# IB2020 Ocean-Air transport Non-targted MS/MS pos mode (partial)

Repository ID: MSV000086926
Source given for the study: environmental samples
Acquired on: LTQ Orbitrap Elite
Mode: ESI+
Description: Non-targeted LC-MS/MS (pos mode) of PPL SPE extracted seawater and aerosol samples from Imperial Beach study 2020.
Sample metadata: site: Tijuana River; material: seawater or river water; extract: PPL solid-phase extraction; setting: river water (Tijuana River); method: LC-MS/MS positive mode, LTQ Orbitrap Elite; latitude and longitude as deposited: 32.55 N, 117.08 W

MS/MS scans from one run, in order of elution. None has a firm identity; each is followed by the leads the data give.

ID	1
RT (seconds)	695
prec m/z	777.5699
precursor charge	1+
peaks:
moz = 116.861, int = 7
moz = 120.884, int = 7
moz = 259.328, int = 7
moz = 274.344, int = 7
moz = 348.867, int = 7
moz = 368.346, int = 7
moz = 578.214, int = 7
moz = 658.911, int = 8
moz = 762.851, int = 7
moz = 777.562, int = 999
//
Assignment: Composition C40H82NaO12+; not identified further. Another ion of the same compound would help confirm this.

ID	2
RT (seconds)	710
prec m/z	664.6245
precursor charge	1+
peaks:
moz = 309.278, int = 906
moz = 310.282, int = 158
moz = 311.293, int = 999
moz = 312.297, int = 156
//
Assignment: Ranked ion formulas (unconfirmed): C42H82NO4+ (score 0.80, explains 72%). If C42H82NO4+: peaks explained: 311.293 C20H39O2+, 309.278 C20H37O2+. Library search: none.

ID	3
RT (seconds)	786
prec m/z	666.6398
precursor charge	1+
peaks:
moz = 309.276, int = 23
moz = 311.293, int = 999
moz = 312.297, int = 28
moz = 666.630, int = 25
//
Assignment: Best ion formula, uncertain: C42H84NO4+.
Assigned peaks: m/z 311.293 C20H39O2+; m/z 666.630 C42H84NO4+ precursor
Structure candidates for C42H84NO4 [M]+, most likely first: 30% dimethylbis[2-(octadecanoyloxy)ethyl]azanium, CCCCCCCCCCCCCCCCCC(=O)OCC[N+](C)(C)CCOC(=O)CCCCCCCCCCCCCCCCC; 70% not listed

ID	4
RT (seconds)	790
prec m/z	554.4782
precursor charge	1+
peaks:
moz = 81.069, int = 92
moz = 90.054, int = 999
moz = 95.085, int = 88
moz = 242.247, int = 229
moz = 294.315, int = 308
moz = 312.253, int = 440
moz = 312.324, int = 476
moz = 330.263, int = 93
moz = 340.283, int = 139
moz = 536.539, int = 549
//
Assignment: Tentatively CC(C)CCCCCCCCCCCC(=O)OC(CCCCCCCCCCC(C)C)CC(=O)NCC(=O)O or a related isomer (C33H63NO5, [M+H]+). Class: Carboxylic acids and derivatives. A better scan would help confirm this.
Assigned peaks: m/z 81.069 C6H9+; m/z 90.054 C3H8NO2+; m/z 95.085 C7H11+; m/z 242.247 C15H32NO+; m/z 294.315 C20H40N+; m/z 312.253 C18H34NO3+; m/z 312.324 C20H42NO+; m/z 330.263 C18H36NO4+; m/z 340.283 C20H38NO3+
Structure candidates for C33H63NO5 [M+H]+, most likely first: 8% Topostin B-553, CCCCCCCCCCCCCC(CC(=O)NCC(=O)O)OC(=O)CCCCCCCCCCCC(C)C; 4% CC(C)CCCCCCCCCCCC(=O)OC(CCCCCCCCCCC(C)C)CC(=O)NCC(=O)O; 88% not listed

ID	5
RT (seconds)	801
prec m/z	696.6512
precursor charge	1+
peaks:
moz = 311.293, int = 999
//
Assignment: Best ion formula, uncertain: C43H86NO5+. A better scan would help confirm this.
Assigned peaks: m/z 311.293 C20H39O2+

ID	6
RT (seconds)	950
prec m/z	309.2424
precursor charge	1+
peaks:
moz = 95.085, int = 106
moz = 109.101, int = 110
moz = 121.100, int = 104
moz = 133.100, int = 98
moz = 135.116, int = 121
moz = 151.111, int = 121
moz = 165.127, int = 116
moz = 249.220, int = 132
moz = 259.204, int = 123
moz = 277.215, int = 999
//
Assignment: A weak lead: FA 18:3;O methyl ester, C19H32O3, [M+H]+.
Assigned peaks: m/z 95.085 C7H11+; m/z 109.101 C8H13+; m/z 121.100 C9H13+; m/z 133.100 C10H13+; m/z 135.116 C10H15+; m/z 151.111 C10H15O+; m/z 165.127 C11H17O+; m/z 249.220 C17H29O+ loss of C2H4O2; m/z 259.204 C18H27O+ loss of CH6O2; m/z 277.215 C18H29O2+ loss of CH4O

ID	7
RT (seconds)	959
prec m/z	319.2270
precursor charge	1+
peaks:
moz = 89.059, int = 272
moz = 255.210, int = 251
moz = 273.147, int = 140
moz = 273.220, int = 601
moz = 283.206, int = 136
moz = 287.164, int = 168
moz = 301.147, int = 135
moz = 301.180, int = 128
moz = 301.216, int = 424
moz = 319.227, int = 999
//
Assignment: Ion C20H31O3+, likely [M+H]+ of C20H30O3; structure open.
Assigned peaks: m/z 255.210 C19H27+ loss of CH2O2 + H2O; m/z 273.220 C19H29O+ loss of CH2O2; m/z 319.227 C20H31O3+ precursor
Structure candidates for C20H30O3 [M+H]+, most likely first: 19% Steviol, C=C1CC23CCC4C(C)(C(=O)O)CCCC4(C)C2CCC1(O)C3; 19% Isosteviol, CC12CCC3C(CCC4C(C)(C(=O)O)CCCC34C)(CC1=O)C2; 3% Pterokaurene L3, C=C1CC23CCC4C(C)(C(=O)O)CCCC4(C)C2(O)CCC1C3; 59% not listed
